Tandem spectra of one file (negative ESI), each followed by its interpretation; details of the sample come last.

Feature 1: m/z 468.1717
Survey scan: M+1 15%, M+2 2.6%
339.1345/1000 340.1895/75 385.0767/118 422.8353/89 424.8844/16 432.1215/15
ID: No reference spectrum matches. Ranked ion formulas (unconfirmed): C26H25F3N3S- (59% of fragment height). Observed at 1234 s. CE 35.

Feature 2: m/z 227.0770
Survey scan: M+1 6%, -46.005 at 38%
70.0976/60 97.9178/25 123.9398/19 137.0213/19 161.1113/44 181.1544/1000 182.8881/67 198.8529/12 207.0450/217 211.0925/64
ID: Best ion formula, uncertain: C7H15O8-. Some main peaks are unassigned, so the spectrum may be mixed. Observed at 1240 s. CE 35.

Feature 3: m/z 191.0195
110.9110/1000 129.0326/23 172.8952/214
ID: Best ion formula, uncertain: C6H7O7-. This scan alone may not settle the call. Some main peaks are unassigned, so the spectrum may be mixed. Observed at 1242 s. CE 35.

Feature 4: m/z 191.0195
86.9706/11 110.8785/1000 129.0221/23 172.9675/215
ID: Best ion formula, uncertain: C6H7O7-. This scan alone may not settle the call. Some main peaks are unassigned, so the spectrum may be mixed. The spectrum may be mixed. Observed at 1247 s. CE 35.

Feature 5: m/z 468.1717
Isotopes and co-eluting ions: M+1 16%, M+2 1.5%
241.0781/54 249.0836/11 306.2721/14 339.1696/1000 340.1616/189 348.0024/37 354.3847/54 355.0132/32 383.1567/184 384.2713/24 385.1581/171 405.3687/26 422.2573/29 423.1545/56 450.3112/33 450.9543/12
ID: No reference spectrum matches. Ranked ion formulas (unconfirmed): C18H30NO13- (52% of fragment height). Assuming C18H30NO13-: peaks explained: 383.1567 C15H27O11-, 340.1616 C13H26NO9-. Observed at 1256 s. CE 35.

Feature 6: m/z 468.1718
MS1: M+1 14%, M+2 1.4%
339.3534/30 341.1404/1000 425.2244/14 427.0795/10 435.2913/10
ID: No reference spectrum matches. Ranked ion formulas (unconfirmed): C22H32NO6P2- (67% of fragment height). Observed at 1266 s. CE 35.

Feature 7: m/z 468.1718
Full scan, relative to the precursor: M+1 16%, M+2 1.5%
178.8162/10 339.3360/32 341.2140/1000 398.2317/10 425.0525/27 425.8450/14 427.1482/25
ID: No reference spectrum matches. Ranked ion formulas (unconfirmed): C30H27ClNO2- (63% of fragment height). Observed at 1270 s. CE 35.

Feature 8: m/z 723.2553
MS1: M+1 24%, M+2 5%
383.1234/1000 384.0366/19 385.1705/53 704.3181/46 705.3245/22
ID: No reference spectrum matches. Ranked ion formulas (unconfirmed): C40H39N2O11- (79% of fragment height). Observed at 1278 s. CE 35.

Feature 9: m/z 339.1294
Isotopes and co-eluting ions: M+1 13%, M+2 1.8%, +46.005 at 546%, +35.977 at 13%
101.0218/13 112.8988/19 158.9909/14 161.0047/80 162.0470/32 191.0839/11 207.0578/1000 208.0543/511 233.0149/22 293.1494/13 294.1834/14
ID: Best ion formula, uncertain: C13H23O10-. This scan alone may not settle the call. Some main peaks are unassigned, so the spectrum may be mixed. Observed at 1284 s. CE 35.

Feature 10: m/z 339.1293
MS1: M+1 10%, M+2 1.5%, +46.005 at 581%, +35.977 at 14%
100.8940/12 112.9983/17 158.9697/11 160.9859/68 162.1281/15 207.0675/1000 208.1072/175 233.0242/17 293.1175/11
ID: Best ion formula, uncertain: C13H23O10-. This scan alone may not settle the call. Observed at 1287 s. CE 35.

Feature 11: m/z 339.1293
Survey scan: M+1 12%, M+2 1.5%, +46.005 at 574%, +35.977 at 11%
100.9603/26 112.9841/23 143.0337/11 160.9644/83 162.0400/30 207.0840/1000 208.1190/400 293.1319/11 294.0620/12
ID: Best ion formula, uncertain: C13H23O10-. This scan alone may not settle the call. Some main peaks are unassigned, so the spectrum may be mixed. Observed at 1289 s. CE 35.

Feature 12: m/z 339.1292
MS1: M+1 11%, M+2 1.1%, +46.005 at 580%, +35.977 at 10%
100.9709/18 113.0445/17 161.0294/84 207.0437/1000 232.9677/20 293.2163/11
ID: Best ion formula, uncertain: C13H23O10-. This scan alone may not settle the call. Some main peaks are unassigned, so the spectrum may be mixed. Observed at 1290 s. CE 35.

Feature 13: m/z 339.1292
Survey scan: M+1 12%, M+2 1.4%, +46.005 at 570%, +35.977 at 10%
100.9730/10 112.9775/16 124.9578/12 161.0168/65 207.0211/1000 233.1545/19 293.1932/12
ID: Best ion formula, uncertain: C13H23O10-. This scan alone may not settle the call. Some main peaks are unassigned, so the spectrum may be mixed. Observed at 1292 s. CE 35.

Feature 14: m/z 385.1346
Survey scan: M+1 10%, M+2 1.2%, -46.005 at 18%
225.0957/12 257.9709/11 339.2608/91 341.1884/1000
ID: Best ion formula, uncertain: C14H25O12-. Another ion of the same compound would help confirm this. Some main peaks are unassigned, so the spectrum may be mixed. Observed at 1292 s. CE 35.

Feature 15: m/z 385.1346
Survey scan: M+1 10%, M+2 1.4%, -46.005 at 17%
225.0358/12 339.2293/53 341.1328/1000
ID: Best ion formula, uncertain: C14H25O12-. Another ion of the same compound would help confirm this. Some main peaks are unassigned, so the spectrum may be mixed. Observed at 1294 s. CE 35.

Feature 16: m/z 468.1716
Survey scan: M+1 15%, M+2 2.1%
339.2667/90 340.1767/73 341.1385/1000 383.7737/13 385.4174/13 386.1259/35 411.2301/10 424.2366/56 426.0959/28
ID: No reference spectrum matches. Ranked ion formulas (unconfirmed): C22H30NO8S- (58% of fragment height). Observed at 1299 s. CE 35.

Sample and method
Listed for the study as a whole: Petroselinum crispum, blank sample
Acquired on: LTQ-FT (Thermo Fisher Scientific)
Run details: organism: Petroselinum crispum; cultivar: Paramount; treatment: cultivation shelf grown
Project: LC-MS analysis of parsley
